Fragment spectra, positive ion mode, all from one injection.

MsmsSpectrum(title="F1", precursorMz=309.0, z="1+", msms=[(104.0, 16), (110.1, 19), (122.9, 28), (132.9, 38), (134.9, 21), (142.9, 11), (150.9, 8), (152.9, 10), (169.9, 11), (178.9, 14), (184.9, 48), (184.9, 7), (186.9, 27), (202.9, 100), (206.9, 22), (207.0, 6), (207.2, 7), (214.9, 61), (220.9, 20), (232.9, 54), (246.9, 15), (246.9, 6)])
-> Likely inorganic or metal-containing ion. RT 442 s.

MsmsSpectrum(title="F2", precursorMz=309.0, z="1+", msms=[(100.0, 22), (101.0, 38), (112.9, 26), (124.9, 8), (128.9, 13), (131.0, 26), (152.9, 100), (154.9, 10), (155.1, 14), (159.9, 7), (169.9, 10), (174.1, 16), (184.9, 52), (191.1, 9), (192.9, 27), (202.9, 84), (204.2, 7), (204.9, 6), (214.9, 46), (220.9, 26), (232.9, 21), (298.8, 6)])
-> Likely inorganic or metal-containing ion. RT 445 s.

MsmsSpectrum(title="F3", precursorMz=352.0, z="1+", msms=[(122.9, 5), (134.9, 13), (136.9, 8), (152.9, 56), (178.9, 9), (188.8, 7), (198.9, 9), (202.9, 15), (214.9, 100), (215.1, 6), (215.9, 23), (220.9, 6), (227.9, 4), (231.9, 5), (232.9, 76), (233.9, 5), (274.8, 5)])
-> Likely inorganic or metal-containing ion. RT 448 s.

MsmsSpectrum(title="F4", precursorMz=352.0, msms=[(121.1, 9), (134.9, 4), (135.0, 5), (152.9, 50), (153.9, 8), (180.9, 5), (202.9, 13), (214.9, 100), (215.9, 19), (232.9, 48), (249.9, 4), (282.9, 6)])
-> Likely inorganic or metal-containing ion. RT 451 s.

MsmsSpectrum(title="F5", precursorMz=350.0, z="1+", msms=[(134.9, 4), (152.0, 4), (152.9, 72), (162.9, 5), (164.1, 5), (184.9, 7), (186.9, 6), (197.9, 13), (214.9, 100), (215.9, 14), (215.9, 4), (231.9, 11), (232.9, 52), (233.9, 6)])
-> Likely inorganic or metal-containing ion. RT 451 s.

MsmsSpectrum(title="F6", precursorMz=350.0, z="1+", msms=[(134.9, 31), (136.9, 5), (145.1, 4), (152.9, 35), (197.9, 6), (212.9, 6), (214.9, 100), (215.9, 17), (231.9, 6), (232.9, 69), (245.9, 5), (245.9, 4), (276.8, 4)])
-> Likely inorganic or metal-containing ion. RT 454 s.

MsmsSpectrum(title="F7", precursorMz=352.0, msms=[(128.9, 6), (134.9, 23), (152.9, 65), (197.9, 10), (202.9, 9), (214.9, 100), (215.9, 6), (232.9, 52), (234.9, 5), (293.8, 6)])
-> Likely inorganic or metal-containing ion. RT 457 s.

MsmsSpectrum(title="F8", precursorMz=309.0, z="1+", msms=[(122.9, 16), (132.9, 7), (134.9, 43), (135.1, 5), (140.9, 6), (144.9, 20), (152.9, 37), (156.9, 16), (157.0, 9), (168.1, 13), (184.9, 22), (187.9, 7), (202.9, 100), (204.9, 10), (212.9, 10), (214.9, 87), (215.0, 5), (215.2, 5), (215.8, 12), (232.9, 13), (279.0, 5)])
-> Likely inorganic or metal-containing ion. RT 460 s.

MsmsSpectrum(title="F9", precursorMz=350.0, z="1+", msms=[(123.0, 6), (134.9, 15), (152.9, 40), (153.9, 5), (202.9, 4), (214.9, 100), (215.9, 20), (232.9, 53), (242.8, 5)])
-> Likely inorganic or metal-containing ion. RT 460 s.

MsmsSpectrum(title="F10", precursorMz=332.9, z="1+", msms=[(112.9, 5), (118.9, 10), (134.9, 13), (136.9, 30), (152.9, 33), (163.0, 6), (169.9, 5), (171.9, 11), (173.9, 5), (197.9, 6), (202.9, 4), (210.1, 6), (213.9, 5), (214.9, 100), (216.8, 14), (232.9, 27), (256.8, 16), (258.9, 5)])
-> Likely inorganic or metal-containing ion. RT 463 s.

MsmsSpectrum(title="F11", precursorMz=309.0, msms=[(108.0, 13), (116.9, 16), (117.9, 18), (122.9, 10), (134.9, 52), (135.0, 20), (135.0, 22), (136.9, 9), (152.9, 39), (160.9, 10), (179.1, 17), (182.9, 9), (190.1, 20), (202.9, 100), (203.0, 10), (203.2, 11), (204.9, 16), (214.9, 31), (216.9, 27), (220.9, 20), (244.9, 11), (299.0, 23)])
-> Likely inorganic or metal-containing ion. RT 463 s.

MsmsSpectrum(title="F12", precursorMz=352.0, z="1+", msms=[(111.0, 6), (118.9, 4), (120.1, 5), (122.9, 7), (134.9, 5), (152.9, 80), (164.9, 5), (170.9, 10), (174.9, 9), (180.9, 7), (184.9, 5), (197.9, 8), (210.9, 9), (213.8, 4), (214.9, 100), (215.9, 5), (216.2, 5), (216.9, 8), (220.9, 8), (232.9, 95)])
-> Likely inorganic or metal-containing ion. RT 466 s.

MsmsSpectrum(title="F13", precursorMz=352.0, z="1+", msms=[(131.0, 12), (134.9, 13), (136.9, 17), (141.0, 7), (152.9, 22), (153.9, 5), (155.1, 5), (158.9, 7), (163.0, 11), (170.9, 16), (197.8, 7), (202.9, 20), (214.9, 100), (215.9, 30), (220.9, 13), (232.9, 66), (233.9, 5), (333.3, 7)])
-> Likely inorganic or metal-containing ion. RT 469 s.

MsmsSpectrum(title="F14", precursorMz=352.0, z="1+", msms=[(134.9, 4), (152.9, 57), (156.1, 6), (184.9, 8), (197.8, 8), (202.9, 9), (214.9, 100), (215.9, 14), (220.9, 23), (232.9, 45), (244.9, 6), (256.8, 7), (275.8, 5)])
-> Likely inorganic or metal-containing ion. RT 475 s.

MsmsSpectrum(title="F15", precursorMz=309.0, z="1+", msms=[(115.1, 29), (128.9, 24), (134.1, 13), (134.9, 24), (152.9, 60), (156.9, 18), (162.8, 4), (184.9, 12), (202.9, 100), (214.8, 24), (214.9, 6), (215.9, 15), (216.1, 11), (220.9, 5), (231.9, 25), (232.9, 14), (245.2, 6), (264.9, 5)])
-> Likely inorganic or metal-containing ion. RT 476 s.

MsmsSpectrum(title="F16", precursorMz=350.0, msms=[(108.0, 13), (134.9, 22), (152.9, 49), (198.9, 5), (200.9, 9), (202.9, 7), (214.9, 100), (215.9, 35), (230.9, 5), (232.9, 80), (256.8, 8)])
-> Likely inorganic or metal-containing ion. RT 479 s.

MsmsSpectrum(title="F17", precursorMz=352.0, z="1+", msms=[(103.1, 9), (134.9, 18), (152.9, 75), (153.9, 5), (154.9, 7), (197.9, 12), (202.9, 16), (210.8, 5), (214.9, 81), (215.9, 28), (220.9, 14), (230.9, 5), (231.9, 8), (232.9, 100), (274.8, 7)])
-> Likely inorganic or metal-containing ion. RT 484 s.

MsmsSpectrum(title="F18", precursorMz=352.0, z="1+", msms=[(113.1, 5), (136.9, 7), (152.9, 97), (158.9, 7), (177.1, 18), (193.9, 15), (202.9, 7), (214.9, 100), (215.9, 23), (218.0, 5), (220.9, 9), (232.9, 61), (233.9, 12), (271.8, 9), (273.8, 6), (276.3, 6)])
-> Likely inorganic or metal-containing ion. RT 487 s.

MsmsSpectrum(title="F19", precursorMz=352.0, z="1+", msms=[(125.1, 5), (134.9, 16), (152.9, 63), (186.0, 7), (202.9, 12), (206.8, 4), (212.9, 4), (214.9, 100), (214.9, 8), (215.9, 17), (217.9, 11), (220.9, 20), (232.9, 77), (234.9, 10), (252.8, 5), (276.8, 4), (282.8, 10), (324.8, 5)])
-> Likely inorganic or metal-containing ion. RT 490 s.

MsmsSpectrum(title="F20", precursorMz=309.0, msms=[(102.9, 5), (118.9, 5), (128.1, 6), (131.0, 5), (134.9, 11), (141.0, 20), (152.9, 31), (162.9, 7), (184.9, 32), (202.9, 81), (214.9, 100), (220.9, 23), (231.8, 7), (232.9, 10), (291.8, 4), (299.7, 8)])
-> Likely inorganic or metal-containing ion. RT 494 s.

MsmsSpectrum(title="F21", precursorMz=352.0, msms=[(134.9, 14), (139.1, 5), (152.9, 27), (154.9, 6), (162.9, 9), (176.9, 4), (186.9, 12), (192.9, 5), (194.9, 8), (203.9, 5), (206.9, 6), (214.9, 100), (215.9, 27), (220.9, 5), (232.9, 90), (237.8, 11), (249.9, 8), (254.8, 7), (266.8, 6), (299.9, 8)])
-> Likely inorganic or metal-containing ion. RT 496 s.

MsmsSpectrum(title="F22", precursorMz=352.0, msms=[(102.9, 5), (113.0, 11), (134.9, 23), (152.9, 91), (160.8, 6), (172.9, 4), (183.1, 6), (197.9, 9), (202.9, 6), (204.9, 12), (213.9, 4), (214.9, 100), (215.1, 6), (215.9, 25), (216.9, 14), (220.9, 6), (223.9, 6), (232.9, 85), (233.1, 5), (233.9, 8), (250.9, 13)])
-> Likely inorganic or metal-containing ion. RT 499 s.

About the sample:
Instrument: 6530 QTOF
Run type: blank
Dataset: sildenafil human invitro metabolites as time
Keywords: sildenafil, metabolism
